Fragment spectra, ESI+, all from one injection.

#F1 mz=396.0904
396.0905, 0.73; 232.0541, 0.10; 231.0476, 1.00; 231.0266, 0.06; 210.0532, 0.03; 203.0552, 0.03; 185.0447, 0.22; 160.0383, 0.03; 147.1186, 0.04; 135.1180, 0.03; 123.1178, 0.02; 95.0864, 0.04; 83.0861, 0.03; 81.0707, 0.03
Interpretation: Ion formula probably C15H19NNaO10+. (p = 0.84). Retention time: 0.6 min.
Chance of each structure for C15H19NO10 [M+Na]+: DIMBOA + O-Hex, COc1ccc2c(c1)OC(OC1OC(CO)C(O)C(O)C1O)C(=O)N2O: 0.35; not listed: 0.65
Peak assignments: 185.0447: C8H9O5+; 231.0266: C10H8NaO5+; 231.0476: C7H12NaO7+; 396.0905: C15H19NNaO10+ precursor

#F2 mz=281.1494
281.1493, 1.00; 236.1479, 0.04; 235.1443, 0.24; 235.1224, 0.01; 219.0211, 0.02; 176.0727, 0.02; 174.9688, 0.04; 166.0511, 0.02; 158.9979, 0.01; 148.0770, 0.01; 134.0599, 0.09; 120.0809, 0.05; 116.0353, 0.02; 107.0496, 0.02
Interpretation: Ion formula probably C14H21N2O4+. Likely class: Carboxylic acids and derivatives. A better scan would help confirm this. (p = 0.88). Retention time: 0.5 min.
Chance of each structure for C14H20N2O4 [M+H]+: CCC(C)C(N=Cc1c(CO)cnc(C)c1O)C(=O)O: 0.14; not listed: 0.86
Peak assignments: 107.0496: C7H7O+; 120.0809: C8H10N+; 134.0599: C8H8NO+; 235.1443: C13H19N2O2+; 281.1493: C14H21N2O4+ precursor

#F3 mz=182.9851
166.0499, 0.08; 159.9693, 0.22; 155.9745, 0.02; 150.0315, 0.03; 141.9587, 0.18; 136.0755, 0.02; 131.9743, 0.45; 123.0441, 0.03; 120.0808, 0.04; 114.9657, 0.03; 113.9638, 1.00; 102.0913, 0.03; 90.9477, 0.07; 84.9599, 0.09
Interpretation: Reads as inorganic or metal-containing ion. (p = 0.80). Retention time: 0.5 min.

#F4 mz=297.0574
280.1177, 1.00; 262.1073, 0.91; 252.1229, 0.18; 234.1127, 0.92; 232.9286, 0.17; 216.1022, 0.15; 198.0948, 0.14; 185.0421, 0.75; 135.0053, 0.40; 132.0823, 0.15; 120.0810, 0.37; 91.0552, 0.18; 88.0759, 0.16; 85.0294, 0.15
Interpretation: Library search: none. No confident formula. Losses from the precursor: C6H10O5 to 135.0053. Low-mass fragments fit 88.0759 C4H10NO+. Retention time: 0.6 min.

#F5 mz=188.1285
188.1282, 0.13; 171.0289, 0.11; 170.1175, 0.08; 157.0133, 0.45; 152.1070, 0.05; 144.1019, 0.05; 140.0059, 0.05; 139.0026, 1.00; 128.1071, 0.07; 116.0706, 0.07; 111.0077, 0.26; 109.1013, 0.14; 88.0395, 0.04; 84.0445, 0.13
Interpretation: Ion formula probably C9H18NO3+. Some main peaks are unassigned, so the spectrum may be mixed. Retention time: 0.6 min.

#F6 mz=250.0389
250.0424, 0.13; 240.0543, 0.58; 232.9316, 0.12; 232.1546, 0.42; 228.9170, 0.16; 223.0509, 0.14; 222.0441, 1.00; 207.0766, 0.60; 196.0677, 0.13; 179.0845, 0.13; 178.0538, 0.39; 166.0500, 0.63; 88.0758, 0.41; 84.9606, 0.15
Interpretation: Reads as calcium adduct ion (CaC10H12NO4+). A better scan would help confirm this. (p = 0.74). Retention time: 0.6 min.

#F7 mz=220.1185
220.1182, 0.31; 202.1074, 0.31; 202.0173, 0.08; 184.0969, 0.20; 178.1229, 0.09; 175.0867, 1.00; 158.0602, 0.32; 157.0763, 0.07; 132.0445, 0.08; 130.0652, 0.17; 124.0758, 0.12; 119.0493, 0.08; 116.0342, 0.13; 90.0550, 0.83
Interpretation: pantothenic acid, CC(C)(CO)C(O)C(=O)NCCC(=O)O; C9H17NO5, [M+H]+. No standard was run. (p = 0.92). Retention time: 0.6 min.
Chance of each structure for C9H17NO5 [M+H]+: pantothenic acid, CC(C)(CO)C(O)C(=O)NCCC(=O)O: 0.92; not listed: 0.08
Peak assignments: 90.0550: C3H8NO2+; 116.0342: C4H6NO3+ (piece *C(=O)NCCC(=O)O); 119.0493: C8H7O+; 124.0758: C7H10NO+; 130.0652: C9H8N+; 132.0445: C8H6NO+; 184.0969: C9H14NO3+; 202.1074: C9H16NO4+; 220.1182: C9H18NO5+ precursor

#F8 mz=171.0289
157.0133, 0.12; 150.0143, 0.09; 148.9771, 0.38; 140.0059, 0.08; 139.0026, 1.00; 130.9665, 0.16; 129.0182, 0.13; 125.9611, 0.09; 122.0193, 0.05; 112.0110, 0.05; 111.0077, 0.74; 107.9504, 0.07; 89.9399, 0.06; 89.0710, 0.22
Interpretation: C7H7O5+; most likely C7H6O5 as [M+H]+. No structure assigned. (p = 0.83). Retention time: 0.6 min.
Chance of each structure for C7H6O5 [M+H]+: methyl 2-(2,5-dioxofuran-3-yl)acetate, COC(=O)CC1=CC(=O)OC1=O: 0.35; not listed: 0.65
Peak assignments: 111.0077: C5H3O3+; 129.0182: C5H5O4+; 157.0133: C6H5O5+

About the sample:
Species: Zea mays
Instrument: Q-Exactive
Study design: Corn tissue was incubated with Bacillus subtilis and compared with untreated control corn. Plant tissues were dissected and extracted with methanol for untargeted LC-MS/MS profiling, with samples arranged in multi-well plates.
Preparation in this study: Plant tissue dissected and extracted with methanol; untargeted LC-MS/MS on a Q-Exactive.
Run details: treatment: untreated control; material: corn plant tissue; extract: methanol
Project: Corn-Bacillus Interaction V
MassIVE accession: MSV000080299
